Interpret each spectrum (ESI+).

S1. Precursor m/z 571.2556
strong (>30%): 130.066 [C9H8N+] 317.113 [C16H17N2O5+]
medium (5-30%): 299.103 [C16H15N2O4+] 318.116 442.195 [C30H24N3O+] 444.211
C32H35N4O6+; most likely C32H34N4O6 as [M+H]+. No structure assigned. tR 253 s.

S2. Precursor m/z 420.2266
strong (>30%): 295.145 [C18H19N2O2+]
medium (5-30%): 130.066 [C9H8N+] 166.086 [C9H12NO2+] 180.101 236.130 [C13H18NO3+] 296.147 385.087
Ion formula probably C25H30N3O3+. tR 301 s.

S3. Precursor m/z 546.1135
strong (>30%): 510.094 [C27H16N3O8+] 511.097 528.104 [C27H18N3O9+] 546.111 [C27H20N3O10+ precursor]
medium (5-30%): 331.069 [C16H13NO7+•] 337.249 456.089 471.985 486.026 492.083 [C27H14N3O7+] 493.085 494.083 [C23H16N3O10+] 501.992 512.097 529.105
C27H20N3O10+; most likely C27H19N3O10 as [M+H]+. No structure assigned. A better scan would help confirm this. tR 304 s.

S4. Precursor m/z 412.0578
strong (>30%): 333.084 [C17H12F3N2O2+ (piece *c1ccc(-n2nc(C(F)(F)F)cc2-c2ccc(C(=O)O)cc2)cc1)] 392.052 [C17H12F2N3O4S+] 412.058 [C17H13F3N3O4S+ precursor]
medium (5-30%): 312.069 [C17H11FNO4+] 313.078 [C17H11F2N2O2+] 331.069 [C17H10F3N2O2+ (piece *c1ccc(-n2nc(C(F)(F)F)cc2-c2ccc(C(=O)O)cc2)cc1)] 332.078 [C17H11F3N2O2+•] 334.086 393.053 394.052
weak (<5%): 267.073 [C16H9F2N2+] 287.080 [C16H10F3N2+] 289.095 [C16H12F3N2+] 318.062 362.051 364.067
[M+H]+ of C17H12F3N3O4S, probably Carboxylic acid celecoxib, NS(=O)(=O)c1ccc(-n2nc(C(F)(F)F)cc2-c2ccc(C(=O)O)cc2)cc1. Likely class: Azoles. tR 305 s.
Structure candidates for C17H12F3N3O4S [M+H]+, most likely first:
Carboxylic acid celecoxib, NS(=O)(=O)c1ccc(-n2nc(C(F)(F)F)cc2-c2ccc(C(=O)O)cc2)cc1, p=0.82
none of these, p=0.18

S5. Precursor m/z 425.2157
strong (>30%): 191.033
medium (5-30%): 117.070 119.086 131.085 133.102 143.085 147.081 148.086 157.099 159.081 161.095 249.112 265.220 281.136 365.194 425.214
Low-mass fragments fit 133.102 C10H13+, 119.086 C9H11+, 117.070 C9H9+. tR 316 s.

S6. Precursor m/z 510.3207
strong (>30%): 201.164 [C15H21+] 215.179 [C16H23+] 236.092 [C12H14NO4+] 339.269 [C24H35O+] 492.311 [C31H42NO4+] 493.314
medium (5-30%): 107.088 121.102 [C9H13+] 133.102 [C10H13+] 135.119 136.040 [C7H6NO2+] 145.103 147.115 149.134 159.117 [C12H15+] 161.134 175.149 [C13H19+] 177.127 [C12H17O+] 187.149 [C14H19+] 189.164 [C14H21+] 202.167 218.082 [C12H12NO3+] 229.161 231.173 243.209 244.178 250.107 [C13H16NO4+] 264.122 [C14H18NO4+] 290.139 [C16H20NO4+] 297.256 321.258 [C24H33+] 322.262 340.270 344.188 [C20H26NO4+] 396.223 494.313
Ion formula probably C31H44NO5+. tR 346 s.
Structure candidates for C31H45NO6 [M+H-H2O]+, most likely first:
CC(CCC(=O)Nc1ccc(O)c(C(=O)O)c1)C1CCC2C3CCC4CC(O)CCC4(C)C3CC(O)C12C (in silico), p=0.20
none of these, p=0.80

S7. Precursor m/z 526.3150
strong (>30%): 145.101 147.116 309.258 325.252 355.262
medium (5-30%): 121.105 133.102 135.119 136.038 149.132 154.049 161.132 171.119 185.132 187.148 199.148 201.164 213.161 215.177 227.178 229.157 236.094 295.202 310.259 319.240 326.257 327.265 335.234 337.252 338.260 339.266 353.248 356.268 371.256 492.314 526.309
Low-mass fragments fit 161.132 C12H17+, 145.101 C11H13+, 133.102 C10H13+. tR 355 s.

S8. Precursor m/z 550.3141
strong (>30%): 550.313 [C31H45NNaO6+ precursor]
medium (5-30%): 492.310 532.303 [C31H43NNaO5+] 533.307
weak (<5%): 147.117 [C11H15+] 236.091 [C10H15NNaO4+] 321.257 322.257 339.266 [C22H36NaO+] 493.314 494.317 514.290 520.288 522.294 530.259 534.312 548.276
C31H45NNaO6+; most likely C31H45NO6 as [M+Na]+. No structure assigned. Likely class: Steroids and steroid derivatives. A better scan would help confirm this. tR 371 s.
Structure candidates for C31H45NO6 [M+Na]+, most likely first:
CC(CCC(=O)Nc1ccc(O)c(C(=O)O)c1)C1CCC2C3CCC4CC(O)CCC4(C)C3CC(O)C12C (in silico), p=0.11
CC(CCC(=O)Nc1ccc(O)c(C(=O)O)c1)C1CCC2C3C(O)CC4CC(O)CCC4(C)C3CCC12C, p=0.07
none of these, p=0.82

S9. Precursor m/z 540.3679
strong (>30%): 120.082 166.087 [C9H12NO2+ (piece *NC(Cc1ccccc1)C(=O)O)] 339.268 [C24H35O+] 504.347 [C33H46NO3+]
medium (5-30%): 135.119 147.117 [C11H15+] 149.134 167.091 182.082 [C9H12NO3+] 185.131 201.167 211.152 213.164 [C16H21+] 215.179 [C16H23+] 229.158 [C16H21O+] 230.162 239.185 241.191 243.171 243.213 [C18H27+] 248.127 257.189 297.219 321.259 [C24H33+] 322.256 [C23H32N+] 340.274 505.352
weak (<5%): 133.097 161.132 175.150 189.129 199.150 245.189 341.276 422.263 506.354
[M+H]+ of C33H49NO5, probably Phe-DCA, CC(CCC(=O)NC(Cc1ccccc1)C(=O)O)C1CCC2C3CCC4CC(O)CCC4(C)C3CC(O)C12C. Likely class: Steroids and steroid derivatives. tR 377 s.
Structure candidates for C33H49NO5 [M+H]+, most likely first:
Phe-DCA, CC(CCC(=O)NC(Cc1ccccc1)C(=O)O)C1CCC2C3CCC4CC(O)CCC4(C)C3CC(O)C12C, p=0.72
Phenylalanine conjugated chenodeoxycholic acid, CC(CCC(=O)NC(Cc1ccccc1)C(=O)O)C1CCC2C3C(O)CC4CC(O)CCC4(C)C3CCC12C, p=0.04
none of these, p=0.24

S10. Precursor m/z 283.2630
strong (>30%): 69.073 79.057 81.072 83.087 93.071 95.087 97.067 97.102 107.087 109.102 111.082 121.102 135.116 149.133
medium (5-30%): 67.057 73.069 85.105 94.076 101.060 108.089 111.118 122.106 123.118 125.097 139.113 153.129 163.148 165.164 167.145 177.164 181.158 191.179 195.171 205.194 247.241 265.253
Composition C18H35O2+; not identified further. A better scan would help confirm this. tR 428 s.

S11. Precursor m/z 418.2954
strong (>30%): 136.040 [C7H6NO2+] 152.035 [C7H6NO3+] 418.295 [C25H40NO4+ precursor]
medium (5-30%): 108.046 [C6H6NO+] 110.061 [C6H8NO+] 121.102 [C9H13+] 134.026 135.117 [C10H15+] 137.043 138.056 [C7H8NO2+] 149.133 [C11H17+] 153.037 154.050 [C7H8NO3+] 180.028 204.065 [C11H10NO3+] 218.083 232.097 [C13H14NO3+] 236.092 [C12H14NO4+] 246.111 260.126 264.123 [C14H18NO4+] 265.253 [C18H33O+] 274.145 [C16H20NO3+] 288.160 [C17H22NO3+] 292.151 339.225 400.284 [C25H38NO3+] 401.288
weak (<5%): 97.102 [C7H13+] 250.105 316.190 [C19H26NO3+] 320.189 321.205 [C19H29O4+] 334.204 [C19H28NO4+] 357.234 362.232 [C21H32NO4+]
A weak lead: FA 18:1 amide of 5-aminosalicylic acid, C25H39NO4, [M+H]+. tR 429 s.

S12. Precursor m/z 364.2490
strong (>30%): 136.041 [C7H6NO2+] 346.236 364.252 [C21H34NO4+ precursor]
medium (5-30%): 108.046 109.105 110.061 [C6H8NO+] 137.039 138.056 [C7H8NO2+] 154.048 211.203 347.243
Likely 2-hydroxy-5-(tetradecanoylamino)benzoic acid, CCCCCCCCCCCCCC(=O)Nc1ccc(O)c(C(=O)O)c1 or a close isomer (C21H33NO4, [M+H]+). Likely class: Benzene and substituted derivatives. A better scan would help confirm this. tR 454 s.
Structure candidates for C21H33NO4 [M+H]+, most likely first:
2-hydroxy-5-(tetradecanoylamino)benzoic acid, CCCCCCCCCCCCCC(=O)Nc1ccc(O)c(C(=O)O)c1, p=0.72
none of these, p=0.28

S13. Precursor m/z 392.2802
strong (>30%): 136.040 [C7H6NO2+] 392.279 [C23H38NO4+ precursor]
medium (5-30%): 108.045 [C6H6NO+] 110.060 [C6H8NO+] 138.053 154.051 374.267
Likely 5-(hexadecanoylamino)-2-hydroxybenzoic acid, CCCCCCCCCCCCCCCC(=O)Nc1ccc(O)c(C(=O)O)c1 or a close isomer (C23H37NO4, [M+H]+). Likely class: Benzene and substituted derivatives. tR 494 s.
Structure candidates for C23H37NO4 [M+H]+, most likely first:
5-(hexadecanoylamino)-2-hydroxybenzoic acid, CCCCCCCCCCCCCCCC(=O)Nc1ccc(O)c(C(=O)O)c1, p=0.74
none of these, p=0.26

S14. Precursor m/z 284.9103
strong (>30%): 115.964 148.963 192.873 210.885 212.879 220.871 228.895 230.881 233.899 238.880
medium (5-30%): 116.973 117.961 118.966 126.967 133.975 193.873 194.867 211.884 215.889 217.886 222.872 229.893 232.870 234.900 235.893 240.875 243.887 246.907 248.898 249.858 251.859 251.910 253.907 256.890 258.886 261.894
Likely inorganic or metal-containing ion. tR 661 s.

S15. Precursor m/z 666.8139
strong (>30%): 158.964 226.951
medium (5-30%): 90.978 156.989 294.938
Likely inorganic or metal-containing ion. tR 710 s.

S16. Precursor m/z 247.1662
strong (>30%): 124.087 [C6H10N3+]
medium (5-30%): 148.087 [C8H10N3+] 165.112
weak (<5%): 125.092
Ion formula probably C12H19N6+. tR 730 s.

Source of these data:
Organism: Homo sapiens
Acquired on: impact
Clinical group: Crohn's disease
Material: feces
Treatment: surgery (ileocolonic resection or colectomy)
Study: SEED Grants - IBD Fecal
